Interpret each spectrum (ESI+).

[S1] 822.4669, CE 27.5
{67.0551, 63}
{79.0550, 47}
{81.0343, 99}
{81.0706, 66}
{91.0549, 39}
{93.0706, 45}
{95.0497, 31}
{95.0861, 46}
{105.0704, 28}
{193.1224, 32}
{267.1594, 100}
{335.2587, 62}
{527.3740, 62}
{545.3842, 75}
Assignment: Fragments with one fitting formula: 105.0704 C8H9+, 95.0861 C7H11+, 95.0497 C6H7O+. No formula scored well. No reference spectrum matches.

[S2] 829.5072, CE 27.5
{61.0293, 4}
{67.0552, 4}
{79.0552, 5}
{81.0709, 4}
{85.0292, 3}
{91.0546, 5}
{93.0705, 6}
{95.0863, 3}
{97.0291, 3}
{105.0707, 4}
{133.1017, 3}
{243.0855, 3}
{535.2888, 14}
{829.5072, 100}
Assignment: Fragments with one fitting formula: 133.1017 C10H13+, 93.0705 C7H9+, 91.0546 C7H7+. Commonly read as 91.0546 (benzyl or tropylium), though other structures fit. No formula scored well. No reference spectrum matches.

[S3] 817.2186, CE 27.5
{70.0659, 3}
{91.0548, 7} (C7H7+)
{97.0290, 3}
{119.0495, 11} (C8H7O+)
{121.0286, 3}
{147.0441, 10} (C9H7O2+)
{153.0183, 4}
{175.0391, 18} (C10H7O3+)
{207.0653, 41} (C11H11O4+)
{287.0550, 100} (C15H11O6+)
{288.0573, 2}
{369.1176, 7} (C17H21O9+)
Assignment: [M+H]+ of C38H40O20; a weak lead is COc1cc(C=CC(=O)OCC2OC(Oc3cc(O)c4c(=O)c(OC5OC(CO)C(O)C(O)C5O)c(-c5ccc(O)cc5)oc4c3)C(O)C(O)C2O)cc(OC)c1O or something close to it. Likely class: Flavonoids.
Ranked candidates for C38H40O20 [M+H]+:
COc1cc(C=CC(=O)OCC2OC(Oc3cc(O)c4c(=O)c(OC5OC(CO)C(O)C(O)C5O)c(-c5ccc(O)cc5)oc4c3)C(O)C(O)C2O)cc(OC)c1O 24%
COc1cc(C=CC(=O)OCC2OC(Oc3ccc(-c4oc5cc(O)cc(O)c5c(=O)c4OC4OC(CO)C(O)C(O)C4O)cc3)C(O)C(O)C2O)cc(OC)c1O 13%
COc1cc(C=CC(=O)OC2C(COC3OC(CO)C(O)C(O)C3O)OC(Oc3cc4c(O)cc(=O)cc-4oc3-c3ccc(O)c(O)c3)C(O)C2O)cc(OC)c1O 10%
COc1cc(C=CC(=O)OCC2OC(Oc3c(-c4ccc(O)cc4)oc4cc(OC5OC(CO)C(O)C(O)C5O)cc(O)c4c3=O)C(O)C(O)C2O)cc(OC)c1O 9%
COc1cc(C=CC(=O)OC2C(Oc3c(-c4ccc(OC5OC(CO)C(O)C(O)C5O)cc4)oc4cc(O)cc(O)c4c3=O)OC(CO)C(O)C2O)cc(OC)c1O 5%
something else 39%

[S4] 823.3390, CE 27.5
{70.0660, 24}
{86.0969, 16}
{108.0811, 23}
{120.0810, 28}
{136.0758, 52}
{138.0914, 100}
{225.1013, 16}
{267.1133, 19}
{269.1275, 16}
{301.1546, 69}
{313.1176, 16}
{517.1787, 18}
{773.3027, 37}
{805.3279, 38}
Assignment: Losses from the precursor: H2O to 805.3279. Fragments with one fitting formula: 138.0914 C8H12NO+, 136.0758 C8H10NO+, 120.0810 C8H10N+, 108.0811 C7H10N+, 86.0969 C5H12N+. Commonly read as 136.0758 (tyrosine immonium), 120.0810 (phenylalanine immonium), 86.0969 (leucine or isoleucine immonium), though other structures fit. No formula scored well. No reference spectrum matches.

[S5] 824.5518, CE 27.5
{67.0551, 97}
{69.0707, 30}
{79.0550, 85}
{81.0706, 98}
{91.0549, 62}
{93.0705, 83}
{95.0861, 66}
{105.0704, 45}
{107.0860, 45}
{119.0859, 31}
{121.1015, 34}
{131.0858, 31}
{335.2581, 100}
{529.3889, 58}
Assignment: Fragments with one fitting formula: 131.0858 C10H11+, 121.1015 C9H13+, 119.0859 C9H11+, 107.0860 C8H11+, 105.0704 C8H9+, 95.0861 C7H11+, 93.0705 C7H9+. No formula scored well. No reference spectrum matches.

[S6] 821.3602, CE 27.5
{166.0866, 31} (C9H12NO2+)
{225.1024, 24} (C14H13N2O+)
{239.1179, 24} (C15H15N2O+)
{251.1181, 22} (C16H15N2O+)
{265.0973, 25} (C16H13N2O2+)
{299.1388, 33} (C17H19N2O3+)
{313.1547, 27} (C18H21N2O3+)
{325.1543, 32} (C19H21N2O3+)
{341.1499, 62} (C19H21N2O4+)
{385.1758, 23} (C21H25N2O5+)
{494.2288, 56} (C27H32N3O6+)
{506.2289, 100} (C28H32N3O6+)
{537.2473, 33} (C29H35N3O7+•)
{667.2740, 26}
Assignment: Likely formula C42H52N4O13 ([M+H]+, ion C42H53N4O13+). Likely class: Tetrapyrroles and derivatives.

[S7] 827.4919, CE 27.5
{61.0293, 4} (C2H5O2+)
{67.0550, 7} (C5H7+)
{69.0343, 4} (C4H5O+)
{73.0292, 4} (C3H5O2+)
{79.0550, 5} (C6H7+)
{81.0706, 7} (C6H9+)
{85.0291, 5} (C4H5O2+)
{91.0549, 4} (C7H7+)
{93.0706, 6} (C7H9+)
{95.0861, 5} (C7H11+)
{97.0289, 6} (C5H5O2+)
{105.0705, 4} (C8H9+)
{519.2929, 6} (C27H44NaO8+)
{827.4918, 100} (precursor)
Assignment: Likely formula C45H72O12 ([M+Na]+, ion C45H72NaO12+).

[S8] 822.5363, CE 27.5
{67.0551, 59} (C5H7+)
{69.0707, 30} (C5H9+)
{79.0550, 43} (C6H7+)
{81.0706, 51} (C6H9+)
{91.0549, 27} (C7H7+)
{93.0705, 40} (C7H9+)
{95.0861, 36} (C7H11+)
{105.0704, 20} (C8H9+)
{107.0860, 24} (C8H11+)
{223.1331, 19} (C13H19O3+)
{291.1955, 100} (C18H27O3+)
{335.2581, 93} (C21H35O3+)
{365.2323, 43} (C21H33O5+)
{625.4464, 81} (C39H61O6+)
Assignment: Likely formula C45H72O12 ([M+NH4]+, ion C45H76NO12+).

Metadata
Source given for the study: Allium macrostemon
Acquired on: Q Exactive
Study: Reference metabolome of Allium macrostemon, several tissues, redundant spectra removed
